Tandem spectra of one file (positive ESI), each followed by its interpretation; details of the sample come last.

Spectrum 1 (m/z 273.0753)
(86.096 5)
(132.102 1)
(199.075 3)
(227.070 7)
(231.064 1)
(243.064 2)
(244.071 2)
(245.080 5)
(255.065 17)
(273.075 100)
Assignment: Losses from the precursor: H2O to 255.065, CO to 245.080, CH2O2 to 227.070, C2H2O3 to 199.075. Small ions: 132.102 C6H14NO2+, 86.096 C5H12N+. RT = 4.1 min

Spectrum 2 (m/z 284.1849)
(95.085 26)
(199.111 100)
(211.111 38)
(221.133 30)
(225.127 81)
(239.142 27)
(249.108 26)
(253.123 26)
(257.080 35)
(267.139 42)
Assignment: Likely formula C15H22O4 ([M+NH4]+, ion C15H26NO4+). RT = 4.1 min.
Annotated peaks: 95.085: C7H11+ (loss of C8H15NO4) | 199.111: C14H15O+ (loss of CH11NO3)

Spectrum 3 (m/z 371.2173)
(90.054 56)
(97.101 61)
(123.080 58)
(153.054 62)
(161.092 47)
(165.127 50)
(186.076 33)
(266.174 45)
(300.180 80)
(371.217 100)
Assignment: Ion formula probably C18H31N2O6+. Another ion of the same compound would help confirm this. RT = 4.1 min.
Annotated peaks: 90.054: C3H8NO2+ | 97.101: C7H13+ | 123.080: C8H11O+ | 153.054: C8H9O3+ | 161.092: C6H13N2O3+ | 165.127: C11H17O+ | 186.076: C8H12NO4+ (loss of C10H19NO2) | 266.174: C15H24NO3+ (loss of C3H7NO3) | 300.180: C15H26NO5+ (loss of C3H5NO) | 371.217: C18H31N2O6+ (precursor)

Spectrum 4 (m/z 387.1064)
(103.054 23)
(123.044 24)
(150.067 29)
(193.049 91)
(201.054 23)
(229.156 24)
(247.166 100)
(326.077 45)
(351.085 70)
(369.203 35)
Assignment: Likely formula C20H18O8 ([M+H]+, ion C20H19O8+). RT = 4.1 min.
Annotated peaks: 103.054: C8H7+ | 123.044: C7H7O2+ | 150.067: C9H10O2+• | 193.049: C10H9O4+ (loss of C10H10O4) | 201.054: C12H9O3+ (loss of C8H10O5) | 326.077: C18H14O6+• | 351.085: C20H15O6+ (loss of 2 H2O)
Chance of each structure for C20H18O8 [M+H]+: 9% DCA-CC, COc1cc(C2Oc3c(OC)cc(C=CC(=O)O)cc3C2C(=O)O)ccc1O | 4% COc1cc(C=CC(=O)O)ccc1Oc1cc(C=CC(=O)O)cc(OC)c1O | 87% none of these

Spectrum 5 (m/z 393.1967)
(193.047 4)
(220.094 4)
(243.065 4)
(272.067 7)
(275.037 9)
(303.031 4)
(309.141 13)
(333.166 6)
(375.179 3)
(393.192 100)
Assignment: No confident match or formula. RT = 4.1 min

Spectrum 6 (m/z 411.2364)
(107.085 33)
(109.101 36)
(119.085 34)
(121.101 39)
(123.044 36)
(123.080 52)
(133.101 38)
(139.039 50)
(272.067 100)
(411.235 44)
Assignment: Likely formula C22H34O7 ([M+H]+, ion C22H35O7+). RT = 4.1 min.
Annotated peaks: 107.085: C8H11+ | 109.101: C8H13+ | 119.085: C9H11+ | 123.044: C7H7O2+ | 123.080: C8H11O+ | 133.101: C10H13+ | 139.039: C7H7O3+ | 411.235: C22H35O7+ (precursor)

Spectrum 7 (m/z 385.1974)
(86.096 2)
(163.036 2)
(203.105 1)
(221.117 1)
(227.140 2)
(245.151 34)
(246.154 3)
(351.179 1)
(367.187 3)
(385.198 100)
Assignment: Likely formula C21H30O5 ([M+Na]+, ion C21H30NaO5+). RT = 4.1 min.
Annotated peaks: 163.036: C7H8NaO3+ | 227.140: C14H20NaO+ (loss of C7H10O4) | 245.151: C14H22NaO2+ (loss of C7H8O3) | 367.187: C21H28NaO4+ (loss of H2O) | 385.198: C21H30NaO5+ (precursor)
Chance of each structure for C21H30O5 [M+Na]+: 9% Talarolutin A, CC1CC(=O)C2=C(O1)OC1(C)CCC3C(C)(C)C(O)CC(=O)C3(C)C1C2 | 6% CC1CC(=O)C2=C(O1)OC1(C)CCC3(O)C(C)(C)CCC(=O)C3(C)C1C2 | 85% none of these

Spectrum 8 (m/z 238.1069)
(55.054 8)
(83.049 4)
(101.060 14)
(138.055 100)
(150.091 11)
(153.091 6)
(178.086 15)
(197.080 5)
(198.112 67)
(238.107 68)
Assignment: Likely formula C12H16NO4 ([M]+, ion C12H16NO4+). RT = 4.1 min.
Annotated peaks: 55.054: C4H7+ (loss of C8H9NO4) | 83.049: C5H7O+ (loss of C7H9NO3) | 101.060: C5H9O2+ (loss of C7H7NO2) | 138.055: C7H8NO2+ (loss of C5H8O2) | 150.091: C9H12NO+ (loss of C3H4O3) | 153.091: C9H13O2+ (loss of C3H3NO2) | 178.086: C10H12NO2+ (loss of C2H4O2) | 197.080: C10H13O4+ (loss of C2H3N) | 238.107: C12H16NO4+ (precursor)
Chance of each structure for C12H16NO4 [M]+: 12% COC(=O)c1ccc[n+](CCCCC(=O)O)c1 (in silico) | 88% none of these

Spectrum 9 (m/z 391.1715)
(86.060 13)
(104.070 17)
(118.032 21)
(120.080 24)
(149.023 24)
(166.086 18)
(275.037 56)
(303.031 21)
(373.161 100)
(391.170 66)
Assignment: Losses from the precursor: H2O to 373.161. Small ions: 120.080 C8H10N+, 104.070 C4H10NO2+, 86.060 C4H8NO+. RT = 4.1 min

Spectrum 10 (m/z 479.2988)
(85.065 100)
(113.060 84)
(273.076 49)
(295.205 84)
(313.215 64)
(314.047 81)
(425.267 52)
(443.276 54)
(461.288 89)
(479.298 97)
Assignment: Likely formula C27H42O7 ([M+H]+, ion C27H43O7+). RT = 4.2 min

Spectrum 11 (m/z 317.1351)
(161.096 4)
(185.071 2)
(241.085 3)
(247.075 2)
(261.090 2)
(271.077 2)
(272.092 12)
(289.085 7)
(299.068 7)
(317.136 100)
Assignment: Ion formula C16H22NaO5+; adduct and structure open. Another ion of the same compound would help confirm this. RT = 4.2 min

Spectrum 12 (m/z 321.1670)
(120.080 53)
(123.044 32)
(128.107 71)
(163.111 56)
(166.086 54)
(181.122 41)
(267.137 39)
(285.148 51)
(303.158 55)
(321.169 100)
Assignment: Small ions: 163.111 C11H15O+, 128.107 C7H14NO+, 123.044 C7H7O2+, 120.080 C8H10N+. RT = 4.2 min

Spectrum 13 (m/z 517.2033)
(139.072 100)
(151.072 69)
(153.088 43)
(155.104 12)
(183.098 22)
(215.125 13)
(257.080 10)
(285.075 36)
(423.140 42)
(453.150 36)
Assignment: Ion formula probably C25H34NaO10+. RT = 4.2 min.
Annotated peaks: 139.072: C6H12NaO2+ | 151.072: C7H12NaO2+ | 153.088: C7H14NaO2+ | 155.104: C7H16NaO2+ | 183.098: C8H16NaO3+ | 215.125: C9H20NaO4+ | 257.080: C15H13O4+ | 285.075: C16H13O5+

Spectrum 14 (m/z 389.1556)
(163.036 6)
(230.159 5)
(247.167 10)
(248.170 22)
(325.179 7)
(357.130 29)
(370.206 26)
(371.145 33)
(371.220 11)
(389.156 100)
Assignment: Ion formula C19H26NaO7+; adduct and structure open. RT = 4.2 min

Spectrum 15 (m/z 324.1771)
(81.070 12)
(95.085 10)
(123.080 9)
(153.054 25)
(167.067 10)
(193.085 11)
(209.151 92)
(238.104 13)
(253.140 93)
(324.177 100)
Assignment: Likely formula C15H27NO5 ([M+Na]+, ion C15H27NNaO5+). RT = 4.2 min.
Annotated peaks: 81.070: C6H9+ | 95.085: C7H11+ | 123.080: C8H11O+ | 153.054: C8H9O3+ (loss of C7H18NNaO2) | 167.067: C7H12NaO3+ (loss of C8H15NO2) | 209.151: C11H22NaO2+ (loss of C4H5NO3) | 238.104: C10H17NNaO4+ (loss of C5H10O) | 253.140: C12H22NaO4+ (loss of C3H5NO) | 324.177: C15H27NNaO5+ (precursor)
Chance of each structure for C15H27NO5 [M+Na]+: 6% CC(NC(=O)C(C)C1CCC(CC(O)C(C)C)O1)C(=O)O (in silico) | 5% CCC(O)C(C)C1CCC(C(C)C(=O)NC(C)C(=O)O)O1 (in silico) | 89% none of these

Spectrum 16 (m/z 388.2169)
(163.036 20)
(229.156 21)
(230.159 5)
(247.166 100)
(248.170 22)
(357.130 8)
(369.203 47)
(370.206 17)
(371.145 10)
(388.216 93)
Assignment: Likely formula C21H32O5 ([M+Na]+, ion C21H32NaO5+). What was isolated is the M+1 isotope of that ion. RT = 4.2 min

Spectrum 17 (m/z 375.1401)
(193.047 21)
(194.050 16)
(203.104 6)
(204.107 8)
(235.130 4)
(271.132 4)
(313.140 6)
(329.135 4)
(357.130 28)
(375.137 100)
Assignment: Losses from the precursor: H2O to 357.130, CH2O2 to 329.135. RT = 4.2 min

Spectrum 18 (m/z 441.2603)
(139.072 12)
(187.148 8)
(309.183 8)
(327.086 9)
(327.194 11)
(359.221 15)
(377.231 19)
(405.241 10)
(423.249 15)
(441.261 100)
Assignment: Ion formula probably C27H37O5+. A better scan would help confirm this. RT = 4.2 min.
Annotated peaks: 187.148: C14H19+ | 309.183: C21H25O2+ (loss of C6H12O3) | 327.194: C21H27O3+ (loss of C6H10O2) | 359.221: C22H31O4+ (loss of C5H6O) | 377.231: C22H33O5+ (loss of C5H4) | 405.241: C27H33O3+ (loss of 2 H2O) | 441.261: C27H37O5+ (precursor)

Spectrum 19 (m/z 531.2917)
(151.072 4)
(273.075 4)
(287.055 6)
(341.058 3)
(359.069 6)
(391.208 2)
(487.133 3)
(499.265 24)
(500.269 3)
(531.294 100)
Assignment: Likely formula C28H44O8 ([M+Na]+, ion C28H44NaO8+). A better scan would help confirm this. RT = 4.2 min.
Annotated peaks: 151.072: C7H12NaO2+ | 273.075: C15H13O5+ | 391.208: C20H32NaO6+ (loss of C8H12O2) | 499.265: C27H40NaO7+ (loss of CH4O) | 531.294: C28H44NaO8+ (precursor)

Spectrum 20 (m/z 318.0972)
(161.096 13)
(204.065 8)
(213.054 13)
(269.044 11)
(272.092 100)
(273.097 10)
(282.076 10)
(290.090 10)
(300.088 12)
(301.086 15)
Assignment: Likely formula C16H15NO6 ([M+H]+, ion C16H16NO6+). RT = 4.2 min.
Annotated peaks: 161.096: C11H13O+ (loss of C5H3NO5) | 204.065: C11H10NO3+ (loss of C5H6O3) | 213.054: C13H9O3+ (loss of C3H7NO3) | 269.044: C15H9O5+ (loss of CH7NO) | 272.092: C15H14NO4+ (loss of CH2O2) | 282.076: C16H12NO4+ (loss of 2 H2O)

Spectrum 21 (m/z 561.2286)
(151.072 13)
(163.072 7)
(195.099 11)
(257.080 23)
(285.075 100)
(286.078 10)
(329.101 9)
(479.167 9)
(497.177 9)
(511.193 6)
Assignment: Unassigned. RT = 4.2 min

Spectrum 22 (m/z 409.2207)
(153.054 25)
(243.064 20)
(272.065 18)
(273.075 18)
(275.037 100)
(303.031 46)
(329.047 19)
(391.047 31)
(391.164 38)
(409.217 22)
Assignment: Likely formula C22H32O7 ([M+H]+, ion C22H33O7+). Much of the strong signal is not assigned to this ion. RT = 4.3 min

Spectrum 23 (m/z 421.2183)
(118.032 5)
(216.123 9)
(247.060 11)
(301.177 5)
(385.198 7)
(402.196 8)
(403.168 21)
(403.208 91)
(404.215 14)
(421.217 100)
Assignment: Likely formula C21H34O7 ([M+Na]+, ion C21H34NaO7+). A better scan would help confirm this. RT = 4.3 min.
Annotated peaks: 301.177: C17H26NaO3+ (loss of C4H8O4) | 403.208: C21H32NaO6+ (loss of H2O) | 421.217: C21H34NaO7+ (precursor)

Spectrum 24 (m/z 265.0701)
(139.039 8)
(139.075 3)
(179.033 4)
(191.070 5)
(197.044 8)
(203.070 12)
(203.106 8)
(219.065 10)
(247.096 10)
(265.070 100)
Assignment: Likely formula C13H12O6 ([M+H]+, ion C13H13O6+). RT = 4.3 min.
Annotated peaks: 139.039: C7H7O3+ (loss of C6H6O3) | 179.033: C9H7O4+ (loss of C4H6O2) | 191.070: C11H11O3+ (loss of C2H2O3) | 197.044: C9H9O5+ (loss of C4H4O) | 203.070: C12H11O3+ (loss of CH2O3) | 219.065: C12H11O4+ (loss of CH2O2) | 265.070: C13H13O6+ (precursor)

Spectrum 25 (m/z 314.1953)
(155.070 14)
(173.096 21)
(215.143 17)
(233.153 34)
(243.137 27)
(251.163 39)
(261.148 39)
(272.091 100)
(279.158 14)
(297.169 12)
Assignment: Likely formula C16H24O5 ([M+NH4]+, ion C16H28NO5+). RT = 4.3 min.
Annotated peaks: 155.070: C8H11O3+ (loss of C8H17NO2) | 215.143: C15H19O+ (loss of CH9NO4) | 233.153: C15H21O2+ (loss of CH7NO3) | 243.137: C16H19O2+ (loss of H9NO3) | 251.163: C15H23O3+ (loss of CH5NO2) | 261.148: C16H21O3+ (loss of 2 H2O + NH3) | 279.158: C16H23O4+ (loss of H2O + NH3) | 297.169: C16H25O5+ (loss of NH3)

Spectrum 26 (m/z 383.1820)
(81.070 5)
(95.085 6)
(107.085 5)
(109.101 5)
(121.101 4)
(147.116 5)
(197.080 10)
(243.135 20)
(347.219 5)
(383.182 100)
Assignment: Likely formula C21H28O5 ([M+Na]+, ion C21H28NaO5+). RT = 4.3 min.
Annotated peaks: 81.070: C6H9+ | 95.085: C7H11+ | 107.085: C8H11+ | 109.101: C8H13+ | 147.116: C11H15+ | 197.080: C10H13O4+ (loss of C11H15NaO) | 243.135: C14H20NaO2+ (loss of C7H8O3) | 383.182: C21H28NaO5+ (precursor)

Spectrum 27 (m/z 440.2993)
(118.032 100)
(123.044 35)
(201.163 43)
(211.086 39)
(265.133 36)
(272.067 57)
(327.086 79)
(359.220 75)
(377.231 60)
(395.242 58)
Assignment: Likely formula C24H38O6 ([M+NH4]+, ion C24H42NO6+). RT = 4.3 min.
Annotated peaks: 123.044: C7H7O2+ | 201.163: C15H21+ | 359.220: C22H31O4+ (loss of C2H11NO2) | 377.231: C22H33O5+ (loss of C2H9NO) | 395.242: C22H35O6+ (loss of C2H7N)

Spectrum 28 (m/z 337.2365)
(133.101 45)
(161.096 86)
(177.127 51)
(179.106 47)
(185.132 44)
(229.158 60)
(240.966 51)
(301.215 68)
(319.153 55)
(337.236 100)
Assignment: Likely formula C20H32O4 ([M+H]+, ion C20H33O4+). RT = 4.3 min.
Annotated peaks: 133.101: C10H13+ | 161.096: C11H13O+ (loss of C9H20O3) | 177.127: C12H17O+ (loss of C8H16O3) | 179.106: C11H15O2+ (loss of C9H18O2) | 185.132: C14H17+ (loss of C6H16O4) | 301.215: C20H29O2+ (loss of 2 H2O) | 337.236: C20H33O4+ (precursor)

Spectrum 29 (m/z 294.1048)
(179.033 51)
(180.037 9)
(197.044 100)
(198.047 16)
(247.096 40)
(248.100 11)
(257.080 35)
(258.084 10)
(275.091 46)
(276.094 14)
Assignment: Ion formula probably C15H17O6+. What was isolated is the M+1 isotope of that ion. RT = 4.3 min

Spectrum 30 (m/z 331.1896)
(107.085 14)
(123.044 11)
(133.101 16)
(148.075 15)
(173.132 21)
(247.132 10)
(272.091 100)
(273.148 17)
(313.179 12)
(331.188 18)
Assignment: Ion formula C20H27O4+; adduct and structure open. RT = 4.4 min

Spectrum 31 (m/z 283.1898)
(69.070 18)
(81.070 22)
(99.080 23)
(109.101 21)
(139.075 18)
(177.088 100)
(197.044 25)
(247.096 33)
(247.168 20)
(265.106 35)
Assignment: Likely formula C16H26O4 ([M+H]+, ion C16H27O4+). Much of the strong signal is not assigned to this ion. RT = 4.4 min

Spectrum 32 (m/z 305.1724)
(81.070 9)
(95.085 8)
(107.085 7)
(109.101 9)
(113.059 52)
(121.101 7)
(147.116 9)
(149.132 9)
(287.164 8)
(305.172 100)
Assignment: Ion formula probably C16H26NaO4+. RT = 4.4 min.
Annotated peaks: 81.070: C6H9+ | 95.085: C7H11+ | 107.085: C8H11+ (loss of C8H15NaO4) | 109.101: C8H13+ (loss of C8H13NaO4) | 113.059: C6H9O2+ (loss of C10H17NaO2) | 147.116: C11H15+ (loss of C5H11NaO4) | 149.132: C11H17+ (loss of C5H9NaO4) | 305.172: C16H26NaO4+ (precursor)

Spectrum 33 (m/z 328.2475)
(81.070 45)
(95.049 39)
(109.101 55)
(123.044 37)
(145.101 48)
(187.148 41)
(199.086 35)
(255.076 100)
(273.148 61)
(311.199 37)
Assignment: Ion formula C18H34NO4+; adduct and structure open. A better scan would help confirm this. RT = 4.4 min.
Annotated peaks: 81.070: C6H9+ | 95.049: C6H7O+ | 109.101: C8H13+ | 123.044: C7H7O2+ | 145.101: C11H13+ (loss of C7H21NO4)

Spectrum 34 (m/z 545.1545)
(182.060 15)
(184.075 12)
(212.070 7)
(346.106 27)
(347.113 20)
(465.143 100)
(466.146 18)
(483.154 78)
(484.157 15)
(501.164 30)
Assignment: Losses from the precursor: CO2 to 501.164. Formula candidates: C30H29N2O4S2+ (score 0.28, explains 97%). RT = 4.4 min

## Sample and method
Source: Alternaria
Mass spectrometer: Q Exactive
Preparation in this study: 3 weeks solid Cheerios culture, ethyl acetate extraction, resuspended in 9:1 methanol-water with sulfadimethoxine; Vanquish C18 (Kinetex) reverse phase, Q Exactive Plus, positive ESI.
Extract: ethyl acetate
Method: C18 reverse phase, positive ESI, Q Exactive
Time: 3 weeks
Material: fungal culture extract
Dataset: Chemical and Genetic Fungal Diversity
